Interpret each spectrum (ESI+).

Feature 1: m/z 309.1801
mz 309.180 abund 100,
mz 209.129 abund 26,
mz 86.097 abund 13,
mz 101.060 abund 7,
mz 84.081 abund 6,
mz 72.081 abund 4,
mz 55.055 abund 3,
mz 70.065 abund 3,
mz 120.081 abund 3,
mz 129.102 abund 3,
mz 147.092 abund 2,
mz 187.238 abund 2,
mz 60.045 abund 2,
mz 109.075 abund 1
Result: Tentative composition C16H25N2O4+. This scan alone may not settle the call. (p = 0.78). Retention 149 s.

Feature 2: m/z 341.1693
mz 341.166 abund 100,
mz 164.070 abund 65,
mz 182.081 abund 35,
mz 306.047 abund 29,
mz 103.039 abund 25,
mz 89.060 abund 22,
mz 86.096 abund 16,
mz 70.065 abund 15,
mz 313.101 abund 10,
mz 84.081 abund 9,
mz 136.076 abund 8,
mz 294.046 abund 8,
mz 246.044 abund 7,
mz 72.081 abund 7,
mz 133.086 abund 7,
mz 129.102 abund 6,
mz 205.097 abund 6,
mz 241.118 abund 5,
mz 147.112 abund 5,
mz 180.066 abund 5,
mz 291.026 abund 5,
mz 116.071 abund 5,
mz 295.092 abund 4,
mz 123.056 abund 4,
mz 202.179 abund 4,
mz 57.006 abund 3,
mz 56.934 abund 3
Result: By mass alone: 103.039 C4H7O3+, 89.060 C4H9O2+, 86.096 C5H12N+. Often a marker: 89.060 (polyethylene glycol unit), 86.096 (leucine or isoleucine immonium); isomers are possible. Retention 131 s.

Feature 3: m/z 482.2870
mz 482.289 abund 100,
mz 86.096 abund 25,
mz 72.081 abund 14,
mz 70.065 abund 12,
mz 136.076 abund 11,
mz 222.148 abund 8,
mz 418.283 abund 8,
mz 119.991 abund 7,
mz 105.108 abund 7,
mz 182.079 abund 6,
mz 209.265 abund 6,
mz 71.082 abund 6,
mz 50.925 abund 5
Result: By mass alone: 86.096 C5H12N+, 72.081 C4H10N+, 70.065 C4H8N+. Often a marker: 86.096 (leucine or isoleucine immonium), 70.065 (proline immonium); isomers are possible. Retention 144 s.

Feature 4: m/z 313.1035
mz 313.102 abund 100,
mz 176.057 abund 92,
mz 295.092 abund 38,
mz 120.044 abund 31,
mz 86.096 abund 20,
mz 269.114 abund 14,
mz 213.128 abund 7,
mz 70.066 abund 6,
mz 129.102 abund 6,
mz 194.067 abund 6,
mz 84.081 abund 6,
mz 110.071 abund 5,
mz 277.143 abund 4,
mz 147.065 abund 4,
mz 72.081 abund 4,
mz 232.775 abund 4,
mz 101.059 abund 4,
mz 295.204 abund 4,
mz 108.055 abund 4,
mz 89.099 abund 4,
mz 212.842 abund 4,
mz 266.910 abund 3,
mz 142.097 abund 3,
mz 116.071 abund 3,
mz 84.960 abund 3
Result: Neutral losses: CO2 to 269.114. By mass alone: 86.096 C5H12N+, 84.081 C5H10N+, 70.066 C4H8N+. Often a marker: 86.096 (leucine or isoleucine immonium); isomers are possible. Retention 143 s.

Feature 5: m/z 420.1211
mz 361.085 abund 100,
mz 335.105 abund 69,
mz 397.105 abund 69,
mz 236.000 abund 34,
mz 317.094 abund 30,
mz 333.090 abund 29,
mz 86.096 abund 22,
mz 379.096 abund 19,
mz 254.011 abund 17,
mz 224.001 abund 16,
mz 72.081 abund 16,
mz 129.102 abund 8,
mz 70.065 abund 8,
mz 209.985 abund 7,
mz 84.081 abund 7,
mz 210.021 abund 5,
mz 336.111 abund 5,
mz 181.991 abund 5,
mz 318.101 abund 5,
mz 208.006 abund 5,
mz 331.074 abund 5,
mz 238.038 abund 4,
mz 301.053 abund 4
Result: By mass alone: 86.096 C5H12N+, 72.081 C4H10N+, 70.065 C4H8N+. Often a marker: 86.096 (leucine or isoleucine immonium); isomers are possible. Retention 169 s.

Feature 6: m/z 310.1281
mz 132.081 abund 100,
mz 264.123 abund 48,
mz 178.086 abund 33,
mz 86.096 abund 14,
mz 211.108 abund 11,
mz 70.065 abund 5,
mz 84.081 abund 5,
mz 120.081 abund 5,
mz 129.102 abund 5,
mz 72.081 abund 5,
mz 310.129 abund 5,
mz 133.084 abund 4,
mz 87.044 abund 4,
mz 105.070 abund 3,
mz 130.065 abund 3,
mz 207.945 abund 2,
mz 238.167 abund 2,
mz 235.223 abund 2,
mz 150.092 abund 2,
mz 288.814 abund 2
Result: Tentative composition C15H20NO6+. The call may need more than this one scan. (p = 0.71). Retention 135 s.

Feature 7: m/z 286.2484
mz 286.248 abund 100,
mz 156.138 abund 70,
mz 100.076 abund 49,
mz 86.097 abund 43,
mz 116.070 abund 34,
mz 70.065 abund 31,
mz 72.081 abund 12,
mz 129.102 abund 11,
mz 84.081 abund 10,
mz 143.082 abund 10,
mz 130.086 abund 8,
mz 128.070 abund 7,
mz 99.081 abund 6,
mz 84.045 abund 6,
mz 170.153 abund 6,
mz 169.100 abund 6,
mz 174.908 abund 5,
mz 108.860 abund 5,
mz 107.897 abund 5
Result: Main product ions: 156.138 C9H18NO+, 100.076 C5H10NO+. C15H32N3O2+; most likely C15H31N3O2 as [M+H]+. No structure assigned. (p = 0.73). Retention 143 s.

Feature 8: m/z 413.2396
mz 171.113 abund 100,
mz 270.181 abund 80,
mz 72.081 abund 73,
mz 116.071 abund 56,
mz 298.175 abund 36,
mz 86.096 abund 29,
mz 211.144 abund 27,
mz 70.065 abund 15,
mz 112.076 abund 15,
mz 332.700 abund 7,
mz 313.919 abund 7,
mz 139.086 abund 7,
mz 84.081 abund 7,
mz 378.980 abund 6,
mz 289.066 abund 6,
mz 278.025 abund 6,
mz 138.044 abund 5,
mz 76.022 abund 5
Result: Tentative composition C19H33N4O6+. Another ion of the same compound would help confirm this. (p = 0.57). Retention 153 s.

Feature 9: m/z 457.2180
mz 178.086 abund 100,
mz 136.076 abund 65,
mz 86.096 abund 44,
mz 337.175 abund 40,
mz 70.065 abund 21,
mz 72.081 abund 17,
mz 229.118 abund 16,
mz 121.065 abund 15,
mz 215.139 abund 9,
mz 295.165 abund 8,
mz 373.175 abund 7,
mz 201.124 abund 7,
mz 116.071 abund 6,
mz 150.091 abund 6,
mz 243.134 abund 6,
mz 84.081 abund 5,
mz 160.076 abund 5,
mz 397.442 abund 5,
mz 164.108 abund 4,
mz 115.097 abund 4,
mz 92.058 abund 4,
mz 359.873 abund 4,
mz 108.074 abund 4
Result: Assigned ions: 337.175 C17H25N2O5+, 178.086 C10H12NO2+, 136.076 C8H10NO+, 86.096 C5H12N+. C21H33N2O9+; most likely C21H32N2O9 as [M+H]+. No structure assigned. (p = 0.71). Retention 163 s.

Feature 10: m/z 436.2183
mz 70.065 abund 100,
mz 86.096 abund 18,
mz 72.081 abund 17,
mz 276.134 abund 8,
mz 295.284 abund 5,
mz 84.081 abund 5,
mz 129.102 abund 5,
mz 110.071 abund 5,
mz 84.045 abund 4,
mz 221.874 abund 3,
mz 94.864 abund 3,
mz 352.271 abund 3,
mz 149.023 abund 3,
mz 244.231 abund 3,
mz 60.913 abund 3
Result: By mass alone: 86.096 C5H12N+, 72.081 C4H10N+, 70.065 C4H8N+. Often a marker: 86.096 (leucine or isoleucine immonium), 70.065 (proline immonium); isomers are possible. Retention 149 s.

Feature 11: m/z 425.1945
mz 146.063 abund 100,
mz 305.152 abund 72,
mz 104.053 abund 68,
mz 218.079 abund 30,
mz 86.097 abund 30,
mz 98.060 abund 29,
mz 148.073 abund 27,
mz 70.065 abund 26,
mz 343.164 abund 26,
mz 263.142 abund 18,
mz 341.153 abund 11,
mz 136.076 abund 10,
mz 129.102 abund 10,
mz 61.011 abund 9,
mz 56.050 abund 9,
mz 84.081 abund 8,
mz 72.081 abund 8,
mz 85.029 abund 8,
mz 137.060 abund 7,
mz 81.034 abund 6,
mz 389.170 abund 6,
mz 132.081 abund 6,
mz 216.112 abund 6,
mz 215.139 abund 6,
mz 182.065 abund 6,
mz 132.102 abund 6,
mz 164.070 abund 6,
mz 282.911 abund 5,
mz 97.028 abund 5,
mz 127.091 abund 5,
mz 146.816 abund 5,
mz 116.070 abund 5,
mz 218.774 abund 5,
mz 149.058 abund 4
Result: Neutral losses: C6H10O5 to 263.142. By mass alone: 98.060 C5H8NO+, 86.097 C5H12N+, 70.065 C4H8N+. Often a marker: 86.097 (leucine or isoleucine immonium), 70.065 (proline immonium); isomers are possible. Retention 167 s.

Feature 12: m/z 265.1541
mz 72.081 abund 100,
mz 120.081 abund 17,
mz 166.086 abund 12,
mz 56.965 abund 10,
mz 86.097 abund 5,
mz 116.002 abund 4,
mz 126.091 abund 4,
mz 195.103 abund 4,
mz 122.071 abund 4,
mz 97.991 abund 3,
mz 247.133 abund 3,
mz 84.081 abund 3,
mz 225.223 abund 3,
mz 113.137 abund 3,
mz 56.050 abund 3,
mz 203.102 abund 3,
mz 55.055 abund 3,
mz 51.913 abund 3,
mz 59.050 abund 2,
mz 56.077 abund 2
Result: Main product ions: 166.086 C9H12NO2+, 120.081 C8H10N+, 86.097 C5H12N+, 72.081 C4H10N+. [M+H]+ of C14H20N2O3; probably Valylphenylalanine, CC(C)C(N)C(=O)NC(Cc1ccccc1)C(=O)O or a near isomer. (p = 0.84). Retention 168 s.
Ranked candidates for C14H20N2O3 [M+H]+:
Valylphenylalanine, CC(C)C(N)C(=O)NC(Cc1ccccc1)C(=O)O (0.37)
other (0.63)

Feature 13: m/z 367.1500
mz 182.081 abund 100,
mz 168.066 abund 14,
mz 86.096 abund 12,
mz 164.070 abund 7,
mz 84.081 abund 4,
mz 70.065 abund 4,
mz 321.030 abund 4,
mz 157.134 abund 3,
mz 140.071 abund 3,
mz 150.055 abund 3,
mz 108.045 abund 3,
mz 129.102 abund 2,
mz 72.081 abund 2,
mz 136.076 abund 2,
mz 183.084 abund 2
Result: Fragment formulas: 182.081 C9H12NO3+, 168.066 C8H10NO3+, 86.096 C5H12N+. Tentative composition C17H23N2O7+. (p = 0.60). Retention 135 s.

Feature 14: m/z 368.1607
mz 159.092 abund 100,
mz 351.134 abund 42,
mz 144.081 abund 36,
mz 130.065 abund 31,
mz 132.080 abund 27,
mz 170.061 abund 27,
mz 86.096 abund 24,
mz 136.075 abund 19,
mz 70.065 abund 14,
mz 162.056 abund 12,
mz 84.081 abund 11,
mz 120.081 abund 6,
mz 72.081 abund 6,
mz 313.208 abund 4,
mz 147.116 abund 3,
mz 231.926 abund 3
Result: Fragment formulas: 351.134 C20H19N2O4+, 170.061 C11H8NO+, 159.092 C10H11N2+, 144.081 C10H10N+, 132.080 C9H10N+, 130.065 C9H8N+. [M+H]+ of C20H21N3O4; probably Tryptophyltyrosine, NC(Cc1c[nH]c2ccccc12)C(=O)NC(Cc1ccc(O)cc1)C(=O)O or a near isomer. Likely class: Carboxylic acids and derivatives. (p = 0.71). Retention 153 s.
Ranked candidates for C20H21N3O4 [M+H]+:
Tryptophyltyrosine, NC(Cc1c[nH]c2ccccc12)C(=O)NC(Cc1ccc(O)cc1)C(=O)O (0.71)
YW dipeptide, NC(Cc1ccc(O)cc1)C(=O)NC(Cc1c[nH]c2ccccc12)C(=O)O (0.04)
other (0.25)

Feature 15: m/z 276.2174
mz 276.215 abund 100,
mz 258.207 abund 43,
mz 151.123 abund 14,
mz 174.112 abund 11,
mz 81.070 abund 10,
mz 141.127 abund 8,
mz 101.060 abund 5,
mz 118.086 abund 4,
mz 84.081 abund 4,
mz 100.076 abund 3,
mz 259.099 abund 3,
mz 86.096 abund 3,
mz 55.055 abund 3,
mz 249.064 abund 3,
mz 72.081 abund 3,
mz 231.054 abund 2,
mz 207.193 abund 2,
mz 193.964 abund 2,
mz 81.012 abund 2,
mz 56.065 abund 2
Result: Fragment formulas: 258.207 C14H28NO3+, 174.112 C8H16NO3+, 141.127 C9H17O+, 81.070 C6H9+. C14H30NO4+; most likely C14H29NO4 as [M+H]+. No structure assigned. (p = 0.81). Retention 159 s.

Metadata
Organism: Rattus norvegicus
MS platform: maXis
Preparation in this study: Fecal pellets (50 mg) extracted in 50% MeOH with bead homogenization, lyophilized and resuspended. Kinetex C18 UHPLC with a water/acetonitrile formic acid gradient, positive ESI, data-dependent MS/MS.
Material: feces
Method: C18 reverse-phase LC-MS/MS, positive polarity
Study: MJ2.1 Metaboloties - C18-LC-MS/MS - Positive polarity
